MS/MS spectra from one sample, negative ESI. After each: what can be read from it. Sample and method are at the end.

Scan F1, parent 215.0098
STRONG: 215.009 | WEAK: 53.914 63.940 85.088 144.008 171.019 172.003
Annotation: Ion formula probably C10H3N2O4-. This scan alone may not settle the call. RT 0.0 min. Energy setting: 40.

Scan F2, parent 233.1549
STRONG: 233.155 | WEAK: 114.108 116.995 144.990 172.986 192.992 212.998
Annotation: Ion formula probably C15H21O2-. This scan alone may not settle the call. RT 0.0 min. Energy setting: 40.

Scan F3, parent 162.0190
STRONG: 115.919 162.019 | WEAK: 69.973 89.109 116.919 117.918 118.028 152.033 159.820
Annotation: Reads as inorganic or metal-containing ion. RT 0.0 min. Energy setting: 40.

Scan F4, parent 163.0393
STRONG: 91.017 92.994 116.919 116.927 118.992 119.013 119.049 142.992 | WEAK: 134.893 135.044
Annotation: Losses from the precursor: CO2 to 119.049. The spectrum may be mixed. RT 0.0 min. Energy setting: 40.

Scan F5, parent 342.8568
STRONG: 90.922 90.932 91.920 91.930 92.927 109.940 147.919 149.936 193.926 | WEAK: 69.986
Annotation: Reads as inorganic or metal-containing ion. RT 0.0 min. Energy setting: 40.

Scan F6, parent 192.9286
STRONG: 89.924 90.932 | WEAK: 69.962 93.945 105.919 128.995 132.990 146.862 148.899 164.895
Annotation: Reads as inorganic or metal-containing ion. RT 0.0 min. Energy setting: 40.

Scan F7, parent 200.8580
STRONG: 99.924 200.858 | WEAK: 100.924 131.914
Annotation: Reads as inorganic or metal-containing ion. This scan alone may not settle the call. RT 0.3 min. Energy setting: 40.

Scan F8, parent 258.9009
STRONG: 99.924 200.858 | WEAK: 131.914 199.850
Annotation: Reads as inorganic or metal-containing ion. RT 0.3 min. Energy setting: 40.

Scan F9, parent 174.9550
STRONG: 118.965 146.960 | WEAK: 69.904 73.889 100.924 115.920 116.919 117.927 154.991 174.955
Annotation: Reads as inorganic or metal-containing ion. This scan alone may not settle the call. RT 0.3 min. Energy setting: 40.

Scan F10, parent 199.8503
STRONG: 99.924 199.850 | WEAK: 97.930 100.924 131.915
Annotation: Reads as inorganic or metal-containing ion. RT 0.3 min. Energy setting: 40.

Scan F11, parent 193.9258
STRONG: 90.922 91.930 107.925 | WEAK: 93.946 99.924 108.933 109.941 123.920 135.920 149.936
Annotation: Reads as inorganic or metal-containing ion. RT 0.3 min. Energy setting: 40.

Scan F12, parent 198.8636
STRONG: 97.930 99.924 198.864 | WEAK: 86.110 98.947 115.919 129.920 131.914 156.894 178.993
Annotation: Reads as inorganic or metal-containing ion. RT 0.3 min. Energy setting: 40.

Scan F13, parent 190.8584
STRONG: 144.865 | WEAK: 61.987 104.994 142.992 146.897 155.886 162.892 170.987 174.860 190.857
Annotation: Reads as inorganic or metal-containing ion. RT 0.5 min. Energy setting: 40.

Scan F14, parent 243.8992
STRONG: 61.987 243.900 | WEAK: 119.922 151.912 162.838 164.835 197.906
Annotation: Reads as inorganic or metal-containing ion. This scan alone may not settle the call. RT 0.5 min. Energy setting: 40.

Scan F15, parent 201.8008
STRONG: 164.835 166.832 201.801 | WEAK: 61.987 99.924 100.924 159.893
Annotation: Reads as inorganic or metal-containing ion. RT 0.5 min. Energy setting: 40.

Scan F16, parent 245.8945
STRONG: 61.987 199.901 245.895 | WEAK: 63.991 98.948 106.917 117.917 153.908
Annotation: Reads as inorganic or metal-containing ion. This scan alone may not settle the call. RT 0.5 min. Energy setting: 40.

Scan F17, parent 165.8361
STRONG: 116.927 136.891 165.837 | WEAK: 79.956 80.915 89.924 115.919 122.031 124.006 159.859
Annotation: Reads as inorganic or metal-containing ion. RT 0.5 min. Energy setting: 40.

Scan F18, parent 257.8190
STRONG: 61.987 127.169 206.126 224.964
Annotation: Reads as inorganic or metal-containing ion. This scan alone may not settle the call. RT 0.5 min. Energy setting: 40.

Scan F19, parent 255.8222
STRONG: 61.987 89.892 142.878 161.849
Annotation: Reads as inorganic or metal-containing ion. RT 0.5 min. Energy setting: 40.

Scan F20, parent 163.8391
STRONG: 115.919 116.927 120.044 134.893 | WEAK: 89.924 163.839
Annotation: Reads as inorganic or metal-containing ion. RT 0.5 min. Energy setting: 40.

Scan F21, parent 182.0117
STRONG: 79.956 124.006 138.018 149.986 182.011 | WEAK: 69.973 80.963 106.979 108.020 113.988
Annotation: Losses from the precursor: CH4O to 149.986. RT 0.5 min. Energy setting: 40.

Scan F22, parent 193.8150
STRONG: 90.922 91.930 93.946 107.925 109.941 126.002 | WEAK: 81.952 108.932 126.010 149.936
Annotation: Reads as inorganic or metal-containing ion. RT 0.5 min. Energy setting: 40.

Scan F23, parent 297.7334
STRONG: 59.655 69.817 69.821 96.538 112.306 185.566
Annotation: Reads as inorganic or metal-containing ion. This scan alone may not settle the call. RT 0.6 min. Energy setting: 40.

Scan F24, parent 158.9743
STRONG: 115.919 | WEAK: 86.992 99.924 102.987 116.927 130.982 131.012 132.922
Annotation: Reads as inorganic or metal-containing ion. RT 0.6 min. Energy setting: 40.

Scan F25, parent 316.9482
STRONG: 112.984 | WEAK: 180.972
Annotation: Likely salt cluster ion: C5HO6F6Na2-. RT 0.6 min. Energy setting: 40.

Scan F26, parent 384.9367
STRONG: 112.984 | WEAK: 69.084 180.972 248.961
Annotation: Likely salt cluster ion: C6O6F9Na2-. RT 0.6 min. Energy setting: 40.

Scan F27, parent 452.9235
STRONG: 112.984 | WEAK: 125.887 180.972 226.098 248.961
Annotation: Reads as inorganic or metal-containing ion. RT 0.6 min. Energy setting: 40.

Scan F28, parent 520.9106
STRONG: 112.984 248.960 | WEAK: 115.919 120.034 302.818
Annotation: Reads as inorganic or metal-containing ion. This scan alone may not settle the call. RT 0.6 min. Energy setting: 40.

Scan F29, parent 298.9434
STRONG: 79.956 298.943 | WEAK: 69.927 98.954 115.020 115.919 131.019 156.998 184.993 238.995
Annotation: Reads as inorganic or metal-containing ion. This scan alone may not settle the call. RT 0.6 min. Energy setting: 40.

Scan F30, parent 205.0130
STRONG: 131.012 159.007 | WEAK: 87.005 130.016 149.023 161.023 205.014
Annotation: Losses from the precursor: CH2O2 to 159.007, C2H2O3 to 131.012. Formula candidates: C4H6N4O4P-, score 0.13. RT 0.6 min. Energy setting: 40.

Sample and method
Organism: Mus musculus
Instrument: Thermo Q Exactive Plus Orbitrap
This injection: time: 3 days post-surgery; genotype: Fgf21 floxed control (wild type); treatment: transverse aortic constriction; method: negative ion mode, reversed phase C18; material: heart; surgery: TAC
Project: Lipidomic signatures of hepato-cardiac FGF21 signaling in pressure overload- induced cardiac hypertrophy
